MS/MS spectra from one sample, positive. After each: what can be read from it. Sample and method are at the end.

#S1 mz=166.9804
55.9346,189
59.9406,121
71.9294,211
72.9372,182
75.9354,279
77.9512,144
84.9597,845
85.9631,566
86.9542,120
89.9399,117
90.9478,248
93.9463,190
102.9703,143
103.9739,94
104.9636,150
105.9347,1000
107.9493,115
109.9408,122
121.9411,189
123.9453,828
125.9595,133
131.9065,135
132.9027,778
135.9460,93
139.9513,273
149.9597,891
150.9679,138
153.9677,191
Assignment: Likely inorganic or metal-containing ion. (p = 0.80). It comes off at 31 s.

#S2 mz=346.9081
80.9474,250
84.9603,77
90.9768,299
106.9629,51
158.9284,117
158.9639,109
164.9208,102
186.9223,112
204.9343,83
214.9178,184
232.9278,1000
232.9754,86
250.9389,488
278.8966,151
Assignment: Likely inorganic or metal-containing ion. (p = 0.80). It comes off at 31 s.

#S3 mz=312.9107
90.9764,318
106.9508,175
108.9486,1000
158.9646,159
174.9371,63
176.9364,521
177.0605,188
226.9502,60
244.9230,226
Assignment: Likely inorganic or metal-containing ion. (p = 0.65). It comes off at 34 s.

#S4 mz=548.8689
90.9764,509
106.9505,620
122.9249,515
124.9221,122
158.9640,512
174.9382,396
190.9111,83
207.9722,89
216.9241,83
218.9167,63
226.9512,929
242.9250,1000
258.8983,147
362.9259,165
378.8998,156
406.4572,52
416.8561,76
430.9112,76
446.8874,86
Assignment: Likely inorganic or metal-containing ion. (p = 0.65). It comes off at 34 s.

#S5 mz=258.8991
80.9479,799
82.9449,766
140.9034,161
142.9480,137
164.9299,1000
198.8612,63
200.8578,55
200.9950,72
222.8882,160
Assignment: Likely inorganic or metal-containing ion. (p = 0.80). It comes off at 35 s.

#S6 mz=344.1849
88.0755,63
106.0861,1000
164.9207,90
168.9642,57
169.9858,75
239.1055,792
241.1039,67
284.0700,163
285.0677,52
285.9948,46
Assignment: No formula scored well. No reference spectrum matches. It comes off at 36 s.

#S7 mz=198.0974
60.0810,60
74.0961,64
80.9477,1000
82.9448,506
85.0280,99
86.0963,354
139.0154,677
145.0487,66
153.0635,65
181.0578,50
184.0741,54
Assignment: No formula scored well. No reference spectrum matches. It comes off at 39 s.

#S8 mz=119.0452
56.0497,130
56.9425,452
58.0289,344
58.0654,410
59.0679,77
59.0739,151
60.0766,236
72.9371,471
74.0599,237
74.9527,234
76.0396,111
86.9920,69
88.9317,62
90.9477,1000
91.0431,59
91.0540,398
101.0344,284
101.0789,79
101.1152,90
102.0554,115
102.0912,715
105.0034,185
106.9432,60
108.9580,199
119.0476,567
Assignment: Ion formula probably C3H7N2O3+. This spectrum alone may not be enough to confirm it. It comes off at 40 s.

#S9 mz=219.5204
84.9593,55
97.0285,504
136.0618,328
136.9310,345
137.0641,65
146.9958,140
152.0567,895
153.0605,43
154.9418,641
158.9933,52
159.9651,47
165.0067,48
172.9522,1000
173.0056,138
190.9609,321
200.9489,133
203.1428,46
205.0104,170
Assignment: No formula scored well. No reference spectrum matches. It comes off at 63 s.

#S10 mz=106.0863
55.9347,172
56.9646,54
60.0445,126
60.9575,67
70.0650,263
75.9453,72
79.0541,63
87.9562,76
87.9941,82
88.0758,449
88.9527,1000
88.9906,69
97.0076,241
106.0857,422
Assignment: Composition C4H12NO2+; not identified further. It comes off at 133 s.

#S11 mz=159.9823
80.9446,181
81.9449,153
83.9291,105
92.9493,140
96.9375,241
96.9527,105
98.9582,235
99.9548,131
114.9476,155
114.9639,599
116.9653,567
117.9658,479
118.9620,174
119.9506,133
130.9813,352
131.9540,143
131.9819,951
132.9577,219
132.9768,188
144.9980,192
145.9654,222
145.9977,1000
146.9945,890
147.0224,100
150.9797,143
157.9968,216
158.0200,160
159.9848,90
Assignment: Likely inorganic or metal-containing ion. (p = 0.80). It comes off at 167 s.

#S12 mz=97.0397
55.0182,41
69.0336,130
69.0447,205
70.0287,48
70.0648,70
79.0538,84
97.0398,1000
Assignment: Ion C4H5N2O+, likely [M+H]+ of C4H4N2O; structure open. (p = 0.89). It comes off at 184 s.
Ranked candidates for C4H4N2O [M+H]+: 28% 1H-imidazole-5-carbaldehyde, O=Cc1cnc[nH]1; 72% not listed
Fragment ions: 55.0182 = C3H3O+ (loss of CH2N2); 69.0447 = C3H5N2+ (loss of CO); 70.0287 = C3H4NO+ (loss of HCN); 97.0398 = precursor

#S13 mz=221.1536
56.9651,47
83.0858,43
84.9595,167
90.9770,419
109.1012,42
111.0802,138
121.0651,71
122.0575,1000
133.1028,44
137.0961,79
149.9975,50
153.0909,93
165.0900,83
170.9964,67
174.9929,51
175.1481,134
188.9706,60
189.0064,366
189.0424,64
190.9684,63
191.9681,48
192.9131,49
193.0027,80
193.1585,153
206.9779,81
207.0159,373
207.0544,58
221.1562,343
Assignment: Ion formula probably C14H21O2+. This spectrum alone may not be enough to confirm it. Some main peaks are unassigned, so the spectrum may be mixed. It comes off at 208 s.

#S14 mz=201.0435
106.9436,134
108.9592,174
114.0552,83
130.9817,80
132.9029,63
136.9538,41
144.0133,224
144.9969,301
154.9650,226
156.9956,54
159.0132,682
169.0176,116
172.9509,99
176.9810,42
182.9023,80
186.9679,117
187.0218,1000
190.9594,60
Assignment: Neutral losses: CH4O to 169.0176. No formula scored well. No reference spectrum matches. It comes off at 248 s.

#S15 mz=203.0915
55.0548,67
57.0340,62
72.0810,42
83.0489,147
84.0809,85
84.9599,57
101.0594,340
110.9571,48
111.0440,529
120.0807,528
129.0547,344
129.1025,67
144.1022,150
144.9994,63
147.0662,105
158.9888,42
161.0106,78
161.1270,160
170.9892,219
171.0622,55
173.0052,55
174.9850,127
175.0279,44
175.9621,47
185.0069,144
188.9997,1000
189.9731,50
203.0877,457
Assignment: No formula scored well. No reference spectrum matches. It comes off at 293 s.

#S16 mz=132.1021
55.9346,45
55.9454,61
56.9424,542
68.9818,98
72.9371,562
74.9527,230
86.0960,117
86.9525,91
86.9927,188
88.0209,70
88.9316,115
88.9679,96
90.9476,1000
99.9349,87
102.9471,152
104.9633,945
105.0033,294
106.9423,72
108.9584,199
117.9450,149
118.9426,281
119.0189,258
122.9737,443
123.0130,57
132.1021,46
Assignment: Likely inorganic or metal-containing ion. (p = 0.80). It comes off at 295 s.

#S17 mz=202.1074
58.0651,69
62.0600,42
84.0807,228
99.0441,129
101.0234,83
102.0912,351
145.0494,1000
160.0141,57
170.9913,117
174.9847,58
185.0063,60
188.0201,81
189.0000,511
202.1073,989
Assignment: Ion formula probably C9H16NO4+. (p = 0.87). It comes off at 314 s.
Fragment ions: 58.0651 = C3H8N+ (loss of C6H8O4); 62.0600 = C2H8NO+ (loss of C7H8O3); 84.0807 = C5H10N+ (loss of C4H6O4); 99.0441 = C5H7O2+ (loss of C4H9NO2); 101.0234 = C4H5O3+ (loss of C5H11NO); 102.0912 = C5H12NO+ (loss of C4H4O3); 145.0494 = C6H9O4+ (loss of C3H7N); 202.1073 = precursor

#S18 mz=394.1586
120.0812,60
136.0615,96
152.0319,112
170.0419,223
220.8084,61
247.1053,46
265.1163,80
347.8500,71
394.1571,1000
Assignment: Ion C16H25N3NaO7+, likely [M+Na]+ of C16H25N3O7; structure open. This ion alone may not settle the call. (p = 0.87). It comes off at 353 s.
Fragment ions: 120.0812 = C8H10N+; 152.0319 = C5H7NNaO3+; 170.0419 = C5H9NNaO4+; 247.1053 = C11H16N2NaO3+ (loss of C5H9NO4); 265.1163 = C11H18N2NaO4+ (loss of C5H7NO3); 394.1571 = precursor

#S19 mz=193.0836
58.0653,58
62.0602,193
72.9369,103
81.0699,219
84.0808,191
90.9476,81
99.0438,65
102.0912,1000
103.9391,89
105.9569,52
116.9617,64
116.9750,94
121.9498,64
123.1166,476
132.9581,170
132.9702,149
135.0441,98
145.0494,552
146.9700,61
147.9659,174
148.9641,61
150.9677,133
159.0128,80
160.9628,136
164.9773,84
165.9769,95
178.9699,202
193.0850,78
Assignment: Likely inorganic or metal-containing ion. A better scan would help confirm this. (p = 0.78). It comes off at 357 s.

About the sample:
Sample origin: Mus musculus
MS platform: Q Exactive HF
Material: pancreatic islets
Study: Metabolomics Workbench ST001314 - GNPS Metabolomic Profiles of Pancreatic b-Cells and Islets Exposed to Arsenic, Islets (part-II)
